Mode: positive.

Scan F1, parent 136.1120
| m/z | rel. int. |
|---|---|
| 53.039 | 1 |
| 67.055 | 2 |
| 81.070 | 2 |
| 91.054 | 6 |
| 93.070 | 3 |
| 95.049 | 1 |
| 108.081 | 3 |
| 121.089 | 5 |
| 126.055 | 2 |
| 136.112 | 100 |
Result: Ion formula C9H14N+; adduct and structure open. A better scan would help confirm this. Retention time: 3.4 min.
Fragment ions: m/z 136.112 precursor; m/z 121.089 C8H11N+•; m/z 108.081 C7H10N+ (C2H4 lost); m/z 93.070 C7H9+ (C2H5N lost); m/z 91.054 C7H7+ (C2H7N lost); m/z 81.070 C6H9+ (C3H5N lost); m/z 67.055 C5H7+ (C4H7N lost); m/z 53.039 C4H5+ (C5H9N lost)

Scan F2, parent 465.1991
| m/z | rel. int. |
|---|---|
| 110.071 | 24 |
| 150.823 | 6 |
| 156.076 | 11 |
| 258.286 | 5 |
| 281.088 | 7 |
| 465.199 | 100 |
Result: Ion formula C24H30N2NaO6+; adduct and structure open. Another ion of the same compound would help confirm this. Retention time: 3.6 min.

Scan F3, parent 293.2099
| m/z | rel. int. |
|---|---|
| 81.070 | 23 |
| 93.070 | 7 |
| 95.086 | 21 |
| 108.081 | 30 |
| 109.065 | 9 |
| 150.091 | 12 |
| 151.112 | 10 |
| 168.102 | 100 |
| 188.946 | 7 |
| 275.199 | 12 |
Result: Ion formula C18H29O3+; adduct and structure open. Much of the strong signal is not assigned to this ion. Retention time: 3.7 min.

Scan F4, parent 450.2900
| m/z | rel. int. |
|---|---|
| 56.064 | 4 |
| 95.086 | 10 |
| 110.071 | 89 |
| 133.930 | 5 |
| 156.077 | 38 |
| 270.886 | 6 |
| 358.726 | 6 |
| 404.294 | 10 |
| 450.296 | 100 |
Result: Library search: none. No confident formula. By mass alone: 156.077 C6H10N3O2+, 110.071 C5H8N3+, 95.086 C7H11+. Often a marker: 110.071 (histidine immonium); isomers are possible. Retention time: 3.9 min.

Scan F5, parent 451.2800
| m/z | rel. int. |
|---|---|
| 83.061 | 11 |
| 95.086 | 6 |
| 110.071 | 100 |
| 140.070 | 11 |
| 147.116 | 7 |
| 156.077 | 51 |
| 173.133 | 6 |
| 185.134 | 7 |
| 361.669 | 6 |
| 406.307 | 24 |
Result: Tentative composition C27H40NaO4+. Another ion of the same compound would help confirm this. Retention time: 4.0 min.

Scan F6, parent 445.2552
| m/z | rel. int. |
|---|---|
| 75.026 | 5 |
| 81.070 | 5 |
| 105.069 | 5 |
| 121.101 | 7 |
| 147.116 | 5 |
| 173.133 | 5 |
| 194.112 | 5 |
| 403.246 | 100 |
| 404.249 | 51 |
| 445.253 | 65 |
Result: Likely formula C24H38O6 ([M+Na]+, ion C24H38NaO6+). Retention time: 4.1 min.
Fragment ions: m/z 445.253 precursor; m/z 403.246 C22H36NaO5+ (C2H2O lost); m/z 173.133 C13H17+; m/z 121.101 C9H13+; m/z 105.069 C8H9+; m/z 81.070 C6H9+

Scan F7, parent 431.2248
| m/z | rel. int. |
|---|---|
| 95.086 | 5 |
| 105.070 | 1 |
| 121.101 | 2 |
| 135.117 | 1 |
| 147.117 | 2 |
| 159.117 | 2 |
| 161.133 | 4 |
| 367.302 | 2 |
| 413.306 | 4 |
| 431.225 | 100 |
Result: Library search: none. No confident formula. By mass alone: 161.133 C12H17+, 159.117 C12H15+, 147.117 C11H15+, 135.117 C10H15+, 121.101 C9H13+, 105.070 C8H9+, 95.086 C7H11+. Retention time: 4.8 min.

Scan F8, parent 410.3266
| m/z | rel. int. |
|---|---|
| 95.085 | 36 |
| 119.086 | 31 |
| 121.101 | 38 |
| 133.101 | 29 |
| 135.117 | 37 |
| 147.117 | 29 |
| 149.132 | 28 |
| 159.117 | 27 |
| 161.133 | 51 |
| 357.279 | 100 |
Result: Likely formula C24H40O4 ([M+NH4]+, ion C24H44NO4+). Likely class: Steroids and steroid derivatives. Retention time: 5.1 min.
Candidates for C24H40O4 [M+NH4]+, with the chance of each: Deoxycholic acid, CC(CCC(=O)O)C1CCC2C3CCC4CC(O)CCC4(C)C3CC(O)C12C (26%); Hyodeoxycholic acid, CC(CCC(=O)O)C1CCC2C3CC(O)C4CC(O)CCC4(C)C3CCC12C (9%); CC(CCC(=O)O)C1CCC2C3CCC4CC(O)CCC4(C)C3C(O)CC12C (5%); Avideoxycholic acid, CC(CCC(=O)O)C1C(O)CC2C3CCC4CC(O)CCC4(C)C3CCC21C (4%); 1beta,3alpha-Dihydroxy-5beta-cholan-24-oic Acid, CC(CCC(=O)O)C1CCC2C3CCC4CC(O)CC(O)C4(C)C3CCC12C (3%); something else (53%)
Fragment ions: m/z 357.279 C24H37O2+ (2 H2O + NH3 lost); m/z 161.133 C12H17+; m/z 159.117 C12H15+; m/z 149.132 C11H17+; m/z 147.117 C11H15+; m/z 135.117 C10H15+; m/z 133.101 C10H13+; m/z 121.101 C9H13+; m/z 119.086 C9H11+; m/z 95.085 C7H11+

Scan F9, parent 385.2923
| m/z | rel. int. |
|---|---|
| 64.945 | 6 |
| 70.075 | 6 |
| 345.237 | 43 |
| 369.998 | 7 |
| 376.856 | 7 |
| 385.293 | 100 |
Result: Ion formula C20H42NaO5+; adduct and structure open. Another ion of the same compound would help confirm this. Retention time: 7.0 min.

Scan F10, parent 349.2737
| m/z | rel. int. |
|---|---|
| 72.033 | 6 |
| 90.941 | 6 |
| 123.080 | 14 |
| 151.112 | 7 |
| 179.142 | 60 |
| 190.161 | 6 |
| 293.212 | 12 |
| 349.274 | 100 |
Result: Likely formula C22H36O3 ([M+H]+, ion C22H37O3+). Retention time: 7.0 min.
Candidates for C22H36O3 [M+H]+, with the chance of each: 12,15-Epoxy-13,14-dimethyleicosa-10,12,14-trienoic acid, CCCCCc1oc(C=CCCCCCCCCC(=O)O)c(C)c1C (14%); something else (86%)
Fragment ions: m/z 349.274 precursor; m/z 293.212 C18H29O3+ (C4H8 lost); m/z 179.142 C12H19O+; m/z 151.112 C10H15O+; m/z 123.080 C8H11O+

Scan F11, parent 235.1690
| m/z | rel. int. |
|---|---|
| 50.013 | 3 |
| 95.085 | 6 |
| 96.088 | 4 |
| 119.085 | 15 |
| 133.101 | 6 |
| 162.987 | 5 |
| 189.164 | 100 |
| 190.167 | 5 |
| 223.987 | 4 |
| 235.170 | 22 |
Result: Likely formula C15H22O2 ([M+H]+, ion C15H23O2+). Retention time: 7.7 min.
Fragment ions: m/z 235.170 precursor; m/z 189.164 C14H21+ (CH2O2 lost); m/z 133.101 C10H13+; m/z 119.085 C9H11+; m/z 95.085 C7H11+

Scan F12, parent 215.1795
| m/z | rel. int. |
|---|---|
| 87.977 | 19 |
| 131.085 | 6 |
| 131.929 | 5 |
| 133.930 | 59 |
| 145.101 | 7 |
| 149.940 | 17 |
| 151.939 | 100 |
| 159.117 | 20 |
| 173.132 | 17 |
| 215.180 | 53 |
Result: Ion formula C16H23+; adduct and structure open. A better scan would help confirm this. Much of the strong signal is not assigned to this ion. Retention time: 8.3 min.

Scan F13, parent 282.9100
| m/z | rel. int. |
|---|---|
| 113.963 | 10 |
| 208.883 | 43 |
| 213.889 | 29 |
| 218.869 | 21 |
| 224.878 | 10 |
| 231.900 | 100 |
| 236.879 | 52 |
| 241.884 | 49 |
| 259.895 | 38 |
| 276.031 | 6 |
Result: Likely inorganic or metal-containing ion. Retention time: 9.0 min.

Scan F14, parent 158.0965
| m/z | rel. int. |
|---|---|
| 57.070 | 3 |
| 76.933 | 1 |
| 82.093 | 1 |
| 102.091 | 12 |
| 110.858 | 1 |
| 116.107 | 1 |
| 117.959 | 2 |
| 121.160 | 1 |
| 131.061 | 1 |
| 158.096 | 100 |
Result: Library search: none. No confident formula. Retention time: 11.8 min.

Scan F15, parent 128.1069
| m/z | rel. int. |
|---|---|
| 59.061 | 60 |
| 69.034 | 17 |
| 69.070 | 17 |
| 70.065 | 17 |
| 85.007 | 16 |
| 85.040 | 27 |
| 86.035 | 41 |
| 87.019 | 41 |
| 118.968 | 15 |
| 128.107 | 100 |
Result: Likely formula C7H13NO ([M+H]+, ion C7H14NO+). Retention time: 11.8 min.

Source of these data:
Sample origin: Rattus norvegicus
Acquired on: Q Exactive
Sample: setting: site MI; extract: 50% MeOH; material: cecum; method: C18 reverse phase, positive mode, Q Exactive
Study: CMI - SEED - Cecum Metabolomics
